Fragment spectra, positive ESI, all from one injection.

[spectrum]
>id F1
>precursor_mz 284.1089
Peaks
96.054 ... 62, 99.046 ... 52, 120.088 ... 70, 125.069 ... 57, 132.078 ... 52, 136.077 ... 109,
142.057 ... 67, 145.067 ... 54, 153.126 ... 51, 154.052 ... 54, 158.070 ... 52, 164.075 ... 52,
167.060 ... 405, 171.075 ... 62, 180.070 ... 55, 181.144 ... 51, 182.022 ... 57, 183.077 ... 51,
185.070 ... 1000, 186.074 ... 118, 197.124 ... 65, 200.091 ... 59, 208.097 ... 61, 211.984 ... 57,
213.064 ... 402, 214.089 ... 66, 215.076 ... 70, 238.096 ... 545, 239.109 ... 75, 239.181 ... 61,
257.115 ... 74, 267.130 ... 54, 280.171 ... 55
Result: Formula: undetermined. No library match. Eluted at 8.2 min.

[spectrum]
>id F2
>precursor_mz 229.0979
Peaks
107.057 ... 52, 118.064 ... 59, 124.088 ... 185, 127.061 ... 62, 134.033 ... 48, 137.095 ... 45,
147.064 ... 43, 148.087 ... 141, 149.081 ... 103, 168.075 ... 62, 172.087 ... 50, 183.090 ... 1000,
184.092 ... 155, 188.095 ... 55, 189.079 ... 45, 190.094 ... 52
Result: Fragments with one fitting formula: 118.064 C8H8N+. Formula: undetermined. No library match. Eluted at 8.8 min.

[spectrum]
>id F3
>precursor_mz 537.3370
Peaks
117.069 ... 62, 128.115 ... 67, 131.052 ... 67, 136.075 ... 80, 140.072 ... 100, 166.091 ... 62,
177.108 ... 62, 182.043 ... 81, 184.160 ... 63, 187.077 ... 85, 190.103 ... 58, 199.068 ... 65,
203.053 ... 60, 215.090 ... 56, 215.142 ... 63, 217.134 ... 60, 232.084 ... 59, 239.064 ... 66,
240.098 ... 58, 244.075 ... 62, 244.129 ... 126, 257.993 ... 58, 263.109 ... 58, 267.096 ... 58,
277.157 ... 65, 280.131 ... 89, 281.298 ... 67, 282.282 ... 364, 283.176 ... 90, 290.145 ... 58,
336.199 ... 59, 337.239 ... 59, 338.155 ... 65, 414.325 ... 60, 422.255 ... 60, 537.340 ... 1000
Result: Fragments with one fitting formula: 136.075 C8H10NO+, 117.069 C9H9+. Possible markers: 136.075 (tyrosine immonium). Formula: undetermined. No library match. Eluted at 8.5 min.

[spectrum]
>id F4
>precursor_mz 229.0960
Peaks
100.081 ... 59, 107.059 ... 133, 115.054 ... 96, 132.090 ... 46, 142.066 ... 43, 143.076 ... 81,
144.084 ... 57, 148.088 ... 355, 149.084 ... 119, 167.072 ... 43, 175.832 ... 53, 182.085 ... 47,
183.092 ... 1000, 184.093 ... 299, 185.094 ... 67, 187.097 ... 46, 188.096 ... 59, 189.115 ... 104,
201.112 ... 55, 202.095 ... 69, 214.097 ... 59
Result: Ion formula probably C13H13N2O2+. The call may need more than this one scan. Eluted at 9.3 min.

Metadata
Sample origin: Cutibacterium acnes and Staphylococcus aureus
MS platform: maXis
Strain: KPA171202 and JE2
Medium: BHI broth, anaerobic
Extract: methanol-water (4:1)
Material: culture supernatant
Treatment: coculture
Time: day 6
Study: C.acnes and S.aureus BHI coculture
